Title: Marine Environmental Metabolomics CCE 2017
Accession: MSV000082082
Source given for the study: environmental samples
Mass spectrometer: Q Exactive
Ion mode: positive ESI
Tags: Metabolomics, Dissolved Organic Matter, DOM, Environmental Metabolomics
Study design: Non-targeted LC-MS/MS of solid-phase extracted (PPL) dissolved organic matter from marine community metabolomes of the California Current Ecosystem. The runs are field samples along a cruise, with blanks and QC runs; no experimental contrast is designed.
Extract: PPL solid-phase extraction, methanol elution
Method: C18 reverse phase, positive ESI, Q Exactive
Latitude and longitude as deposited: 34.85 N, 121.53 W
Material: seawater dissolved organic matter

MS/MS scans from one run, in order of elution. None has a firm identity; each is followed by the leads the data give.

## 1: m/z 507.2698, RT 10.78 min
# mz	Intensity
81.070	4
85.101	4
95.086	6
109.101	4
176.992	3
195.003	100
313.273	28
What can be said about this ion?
Fragments with one fitting formula: 95.086 C7H11+. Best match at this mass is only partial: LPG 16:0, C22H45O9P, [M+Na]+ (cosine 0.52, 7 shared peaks).

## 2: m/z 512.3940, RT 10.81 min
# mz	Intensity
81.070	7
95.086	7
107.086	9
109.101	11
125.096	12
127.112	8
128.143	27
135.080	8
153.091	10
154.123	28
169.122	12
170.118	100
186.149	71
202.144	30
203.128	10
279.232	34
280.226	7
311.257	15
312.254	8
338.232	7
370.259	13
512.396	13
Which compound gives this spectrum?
Fragments with one fitting formula: 170.118 C9H16NO2+, 169.122 C10H17O2+, 154.123 C9H16NO+, 135.080 C9H11O+, 128.143 C8H18N+, 127.112 C8H15O+, 125.096 C8H13O+, 109.101 C8H13+, 107.086 C8H11+, 95.086 C7H11+, 81.070 C6H9+.

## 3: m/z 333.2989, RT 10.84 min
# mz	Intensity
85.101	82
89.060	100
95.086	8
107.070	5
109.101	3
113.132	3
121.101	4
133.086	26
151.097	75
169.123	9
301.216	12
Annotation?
Fragments with one fitting formula: 151.097 C6H15O4+, 133.086 C6H13O3+, 95.086 C7H11+, 89.060 C4H9O2+, 85.101 C6H13+. Often a marker: 133.086 (polyethylene glycol unit), 89.060 (polyethylene glycol unit); isomers are possible.

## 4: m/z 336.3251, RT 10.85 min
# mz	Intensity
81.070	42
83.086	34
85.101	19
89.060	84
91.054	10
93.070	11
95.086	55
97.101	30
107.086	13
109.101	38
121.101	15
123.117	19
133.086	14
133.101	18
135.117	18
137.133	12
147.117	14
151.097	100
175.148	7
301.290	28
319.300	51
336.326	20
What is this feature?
Fragments with one fitting formula: 137.133 C10H17+, 135.117 C10H15+, 133.101 C10H13+, 133.086 C6H13O3+, 123.117 C9H15+, 121.101 C9H13+, 109.101 C8H13+, 107.086 C8H11+, 97.101 C7H13+, 95.086 C7H11+, 93.070 C7H9+, 91.054 C7H7+, 89.060 C4H9O2+, 85.101 C6H13+, 83.086 C6H11+, 81.070 C6H9+. Often a marker: 89.060 (polyethylene glycol unit); isomers are possible.

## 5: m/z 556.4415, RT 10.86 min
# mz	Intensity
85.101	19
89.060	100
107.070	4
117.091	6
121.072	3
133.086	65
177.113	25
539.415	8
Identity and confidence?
Fragments with one fitting formula: 133.086 C6H13O3+, 117.091 C6H13O2+, 89.060 C4H9O2+, 85.101 C6H13+. Often a marker: 133.086 (polyethylene glycol unit), 89.060 (polyethylene glycol unit); isomers are possible.

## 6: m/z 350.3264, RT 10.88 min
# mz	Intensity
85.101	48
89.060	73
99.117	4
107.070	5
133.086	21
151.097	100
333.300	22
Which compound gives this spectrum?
Fragments with one fitting formula: 151.097 C6H15O4+, 133.086 C6H13O3+, 107.070 C4H11O3+, 89.060 C4H9O2+, 85.101 C6H13+. Often a marker: 133.086 (polyethylene glycol unit), 89.060 (polyethylene glycol unit); isomers are possible.

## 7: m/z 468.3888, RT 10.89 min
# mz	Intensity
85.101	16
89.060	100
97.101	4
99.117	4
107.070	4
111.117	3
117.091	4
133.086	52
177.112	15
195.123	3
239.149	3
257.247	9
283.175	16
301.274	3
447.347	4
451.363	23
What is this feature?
Fragments with one fitting formula: 133.086 C6H13O3+, 89.060 C4H9O2+, 85.101 C6H13+. Often a marker: 133.086 (polyethylene glycol unit), 89.060 (polyethylene glycol unit); isomers are possible.

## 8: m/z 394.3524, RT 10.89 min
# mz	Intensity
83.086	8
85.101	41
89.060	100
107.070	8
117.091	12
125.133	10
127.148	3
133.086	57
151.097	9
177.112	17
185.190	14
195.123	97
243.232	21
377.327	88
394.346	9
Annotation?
Fragments with one fitting formula: 151.097 C6H15O4+, 133.086 C6H13O3+, 125.133 C9H17+, 117.091 C6H13O2+, 107.070 C4H11O3+, 89.060 C4H9O2+, 85.101 C6H13+, 83.086 C6H11+. Often a marker: 133.086 (polyethylene glycol unit), 89.060 (polyethylene glycol unit); isomers are possible.

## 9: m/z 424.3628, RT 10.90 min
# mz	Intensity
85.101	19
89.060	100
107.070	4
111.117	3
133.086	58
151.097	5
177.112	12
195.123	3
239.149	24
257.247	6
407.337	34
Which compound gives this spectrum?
Fragments with one fitting formula: 151.097 C6H15O4+, 133.086 C6H13O3+, 89.060 C4H9O2+, 85.101 C6H13+. Often a marker: 133.086 (polyethylene glycol unit), 89.060 (polyethylene glycol unit); isomers are possible.

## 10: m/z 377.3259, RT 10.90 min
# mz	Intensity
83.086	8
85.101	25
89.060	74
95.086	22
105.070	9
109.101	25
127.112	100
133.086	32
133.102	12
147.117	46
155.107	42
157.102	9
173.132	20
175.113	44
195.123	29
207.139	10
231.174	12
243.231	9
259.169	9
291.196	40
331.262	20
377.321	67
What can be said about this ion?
Fragments with one fitting formula: 173.132 C13H17+, 155.107 C9H15O2+, 147.117 C11H15+, 133.102 C10H13+, 133.086 C6H13O3+, 127.112 C8H15O+, 109.101 C8H13+, 105.070 C8H9+, 95.086 C7H11+, 89.060 C4H9O2+, 85.101 C6H13+, 83.086 C6H11+. Often a marker: 133.086 (polyethylene glycol unit), 89.060 (polyethylene glycol unit); isomers are possible.

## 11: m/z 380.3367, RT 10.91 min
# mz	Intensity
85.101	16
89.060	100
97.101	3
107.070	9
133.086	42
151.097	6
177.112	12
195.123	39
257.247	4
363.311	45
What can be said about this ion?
Fragments with one fitting formula: 151.097 C6H15O4+, 133.086 C6H13O3+, 107.070 C4H11O3+, 89.060 C4H9O2+, 85.101 C6H13+. Often a marker: 133.086 (polyethylene glycol unit), 89.060 (polyethylene glycol unit); isomers are possible.

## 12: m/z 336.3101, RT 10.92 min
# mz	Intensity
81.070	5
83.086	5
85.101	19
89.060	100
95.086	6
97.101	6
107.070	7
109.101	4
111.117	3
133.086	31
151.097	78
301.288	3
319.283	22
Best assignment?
Fragments with one fitting formula: 151.097 C6H15O4+, 133.086 C6H13O3+, 107.070 C4H11O3+, 97.101 C7H13+, 95.086 C7H11+, 89.060 C4H9O2+, 85.101 C6H13+, 81.070 C6H9+. Often a marker: 133.086 (polyethylene glycol unit), 89.060 (polyethylene glycol unit); isomers are possible.

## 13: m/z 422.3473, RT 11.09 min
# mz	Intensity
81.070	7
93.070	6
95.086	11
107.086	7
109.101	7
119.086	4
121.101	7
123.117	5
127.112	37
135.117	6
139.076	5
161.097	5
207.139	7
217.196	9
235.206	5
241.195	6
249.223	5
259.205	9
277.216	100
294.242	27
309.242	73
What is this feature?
Fragments with one fitting formula: 139.076 C8H11O2+, 135.117 C10H15+, 127.112 C8H15O+, 123.117 C9H15+, 121.101 C9H13+, 109.101 C8H13+, 107.086 C8H11+, 95.086 C7H11+, 93.070 C7H9+, 81.070 C6H9+.

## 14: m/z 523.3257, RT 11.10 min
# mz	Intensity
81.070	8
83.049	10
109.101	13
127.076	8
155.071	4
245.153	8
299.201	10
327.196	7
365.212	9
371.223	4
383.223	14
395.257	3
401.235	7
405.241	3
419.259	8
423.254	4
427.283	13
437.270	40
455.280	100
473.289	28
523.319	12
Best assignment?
Fragments with one fitting formula: 127.076 C7H11O2+, 109.101 C8H13+, 83.049 C5H7O+, 81.070 C6H9+.

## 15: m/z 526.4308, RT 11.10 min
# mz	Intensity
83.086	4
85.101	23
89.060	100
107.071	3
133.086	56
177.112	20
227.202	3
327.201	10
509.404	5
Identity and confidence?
Fragments with one fitting formula: 133.086 C6H13O3+, 89.060 C4H9O2+, 85.101 C6H13+. Often a marker: 133.086 (polyethylene glycol unit), 89.060 (polyethylene glycol unit); isomers are possible.

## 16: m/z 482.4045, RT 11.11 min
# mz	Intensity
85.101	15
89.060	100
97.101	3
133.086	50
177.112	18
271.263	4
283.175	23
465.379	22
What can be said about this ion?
Fragments with one fitting formula: 133.086 C6H13O3+, 89.060 C4H9O2+, 85.101 C6H13+. Often a marker: 133.086 (polyethylene glycol unit), 89.060 (polyethylene glycol unit); isomers are possible.

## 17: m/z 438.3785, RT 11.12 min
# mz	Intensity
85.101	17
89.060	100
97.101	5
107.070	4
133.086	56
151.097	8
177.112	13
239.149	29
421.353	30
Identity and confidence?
Fragments with one fitting formula: 151.097 C6H15O4+, 133.086 C6H13O3+, 89.060 C4H9O2+, 85.101 C6H13+. Often a marker: 133.086 (polyethylene glycol unit), 89.060 (polyethylene glycol unit); isomers are possible.

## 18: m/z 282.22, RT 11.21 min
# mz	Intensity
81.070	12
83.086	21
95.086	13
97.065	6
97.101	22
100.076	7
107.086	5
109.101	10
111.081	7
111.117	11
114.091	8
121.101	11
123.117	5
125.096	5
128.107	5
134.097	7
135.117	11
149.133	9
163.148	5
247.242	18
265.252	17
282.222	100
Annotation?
Fragments with one fitting formula: 163.148 C12H19+, 149.133 C11H17+, 135.117 C10H15+, 134.097 C9H12N+, 123.117 C9H15+, 121.101 C9H13+, 111.117 C8H15+, 109.101 C8H13+, 107.086 C8H11+, 97.101 C7H13+, 95.086 C7H11+, 83.086 C6H11+, 81.070 C6H9+.

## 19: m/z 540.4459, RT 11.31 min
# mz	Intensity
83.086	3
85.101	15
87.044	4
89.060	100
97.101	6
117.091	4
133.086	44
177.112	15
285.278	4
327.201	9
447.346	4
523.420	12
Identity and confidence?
Fragments with one fitting formula: 133.086 C6H13O3+, 97.101 C7H13+, 89.060 C4H9O2+, 85.101 C6H13+. Often a marker: 133.086 (polyethylene glycol unit), 89.060 (polyethylene glycol unit); isomers are possible.

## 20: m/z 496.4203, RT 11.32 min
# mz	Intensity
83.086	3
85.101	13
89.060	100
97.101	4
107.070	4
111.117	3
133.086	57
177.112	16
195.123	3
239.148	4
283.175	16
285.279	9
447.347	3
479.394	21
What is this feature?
Fragments with one fitting formula: 133.086 C6H13O3+, 89.060 C4H9O2+, 85.101 C6H13+. Often a marker: 133.086 (polyethylene glycol unit), 89.060 (polyethylene glycol unit); isomers are possible.

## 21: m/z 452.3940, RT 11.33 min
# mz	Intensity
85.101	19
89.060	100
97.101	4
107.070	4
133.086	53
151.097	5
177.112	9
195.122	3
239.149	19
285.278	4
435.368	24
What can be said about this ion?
Fragments with one fitting formula: 151.097 C6H15O4+, 133.086 C6H13O3+, 89.060 C4H9O2+, 85.101 C6H13+. Often a marker: 133.086 (polyethylene glycol unit), 89.060 (polyethylene glycol unit); isomers are possible.

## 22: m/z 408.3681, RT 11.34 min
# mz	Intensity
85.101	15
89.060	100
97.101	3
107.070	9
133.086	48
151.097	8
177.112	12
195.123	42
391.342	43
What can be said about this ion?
Fragments with one fitting formula: 151.097 C6H15O4+, 133.086 C6H13O3+, 107.070 C4H11O3+, 89.060 C4H9O2+, 85.101 C6H13+. Often a marker: 133.086 (polyethylene glycol unit), 89.060 (polyethylene glycol unit); isomers are possible.
